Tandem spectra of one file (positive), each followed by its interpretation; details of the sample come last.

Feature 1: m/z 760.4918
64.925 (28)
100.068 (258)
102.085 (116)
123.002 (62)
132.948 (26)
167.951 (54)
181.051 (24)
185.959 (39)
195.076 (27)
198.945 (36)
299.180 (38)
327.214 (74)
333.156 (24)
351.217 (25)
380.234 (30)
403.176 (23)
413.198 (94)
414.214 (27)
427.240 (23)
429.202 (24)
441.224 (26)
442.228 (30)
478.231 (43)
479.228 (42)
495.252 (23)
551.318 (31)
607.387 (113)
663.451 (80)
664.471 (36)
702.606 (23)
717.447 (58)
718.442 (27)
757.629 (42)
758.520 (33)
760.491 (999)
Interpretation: Tentative composition C41H72NNaO8P+. Retention time: 8.9 min.

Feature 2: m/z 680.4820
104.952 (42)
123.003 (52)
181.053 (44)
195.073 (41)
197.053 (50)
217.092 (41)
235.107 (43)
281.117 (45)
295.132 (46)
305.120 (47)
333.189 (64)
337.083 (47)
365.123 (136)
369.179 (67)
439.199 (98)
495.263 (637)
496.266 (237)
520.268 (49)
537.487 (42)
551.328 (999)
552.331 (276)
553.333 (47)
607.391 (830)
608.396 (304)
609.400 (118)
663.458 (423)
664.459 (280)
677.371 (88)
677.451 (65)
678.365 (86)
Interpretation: Tentative composition C42H67NO4P+. Retention time: 9.0 min.
Annotated peaks: 495.263: C30H40O4P+ (C12H27N lost) | 551.328: C34H48O4P+ (C8H19N lost) | 607.391: C38H56O4P+ (C4H11N lost) | 663.458: C42H64O4P+ (NH3 lost)
Chance of each structure for C42H63O4P [M+NH4]+: Tris(2,4-di-tert-butylphenyl)phosphate, CC(C)(C)c1ccc(OP(=O)(Oc2ccc(C(C)(C)C)cc2C(C)(C)C)Oc2ccc(C(C)(C)C)cc2C(C)(C)C)c(C(C)(C)C)c1: 0.43 | none of these: 0.57

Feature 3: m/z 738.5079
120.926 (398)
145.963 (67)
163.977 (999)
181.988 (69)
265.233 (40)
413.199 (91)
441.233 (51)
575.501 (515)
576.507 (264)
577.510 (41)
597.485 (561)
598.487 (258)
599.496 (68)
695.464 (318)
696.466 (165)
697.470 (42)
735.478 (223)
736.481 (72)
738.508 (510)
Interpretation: Tentative composition C41H73NO8P+. Retention time: 9.1 min.

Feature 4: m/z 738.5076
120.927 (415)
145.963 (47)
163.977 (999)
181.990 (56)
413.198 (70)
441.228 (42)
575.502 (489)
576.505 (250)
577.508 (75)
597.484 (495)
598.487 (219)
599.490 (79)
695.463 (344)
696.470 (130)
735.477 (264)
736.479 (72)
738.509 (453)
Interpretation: Tentative composition C41H73NO8P+. Retention time: 9.1 min.

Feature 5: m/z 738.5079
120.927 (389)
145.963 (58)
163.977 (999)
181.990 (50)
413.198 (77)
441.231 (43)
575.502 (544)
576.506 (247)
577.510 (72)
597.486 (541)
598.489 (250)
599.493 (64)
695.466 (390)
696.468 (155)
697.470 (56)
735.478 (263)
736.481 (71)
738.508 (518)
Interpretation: Tentative composition C41H73NO8P+. Retention time: 9.1 min.

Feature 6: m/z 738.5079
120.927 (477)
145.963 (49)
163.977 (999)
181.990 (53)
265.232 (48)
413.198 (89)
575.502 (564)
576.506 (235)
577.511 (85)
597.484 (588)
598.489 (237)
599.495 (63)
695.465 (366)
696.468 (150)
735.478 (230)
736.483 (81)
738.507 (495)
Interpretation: Tentative composition C41H73NO8P+. Retention time: 9.2 min.

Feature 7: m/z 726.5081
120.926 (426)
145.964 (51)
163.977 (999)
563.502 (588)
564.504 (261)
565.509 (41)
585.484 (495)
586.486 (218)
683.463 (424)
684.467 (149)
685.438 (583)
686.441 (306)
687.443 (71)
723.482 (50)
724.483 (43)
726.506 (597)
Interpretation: Tentative composition C38H74NNaO8P+. Retention time: 9.2 min.

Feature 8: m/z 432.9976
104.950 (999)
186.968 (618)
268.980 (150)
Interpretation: Likely inorganic or metal-containing ion. Retention time: 9.4 min.

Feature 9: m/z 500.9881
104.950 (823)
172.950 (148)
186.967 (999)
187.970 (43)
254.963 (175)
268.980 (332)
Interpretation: Likely inorganic or metal-containing ion. Retention time: 9.4 min.

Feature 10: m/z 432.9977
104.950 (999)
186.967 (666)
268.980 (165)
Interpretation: Likely inorganic or metal-containing ion. Retention time: 9.4 min.

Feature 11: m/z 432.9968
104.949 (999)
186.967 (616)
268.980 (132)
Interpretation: Likely inorganic or metal-containing ion. Retention time: 9.5 min.

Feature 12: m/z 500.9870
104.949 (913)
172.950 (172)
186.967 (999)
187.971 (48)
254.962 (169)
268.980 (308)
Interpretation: Likely inorganic or metal-containing ion. Retention time: 9.5 min.

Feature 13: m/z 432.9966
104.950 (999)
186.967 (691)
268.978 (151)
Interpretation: Likely inorganic or metal-containing ion. Retention time: 9.5 min.

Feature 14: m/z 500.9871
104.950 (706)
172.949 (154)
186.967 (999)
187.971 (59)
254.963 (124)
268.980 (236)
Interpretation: Likely inorganic or metal-containing ion. Retention time: 9.5 min.

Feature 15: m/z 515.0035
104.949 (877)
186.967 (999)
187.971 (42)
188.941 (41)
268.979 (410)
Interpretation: Likely inorganic or metal-containing ion. Retention time: 9.5 min.

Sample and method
Organism: Pseudomonas fluorescens
Instrument: impact HD
Preparation in this study: Culture extracts by C18 SPE, resuspended in 80% methanol with amitriptyline standard; UltiMate 3000 UPLC, Kinetex C18 column (50x2.1 mm), Maxis Q-TOF, ESI positive, 5-100% acetonitrile gradient.
Sample metadata: setting: growth temperature 30 C; medium: DSMZ medium 535; strain: DSM 106121; extract: methanol
Study: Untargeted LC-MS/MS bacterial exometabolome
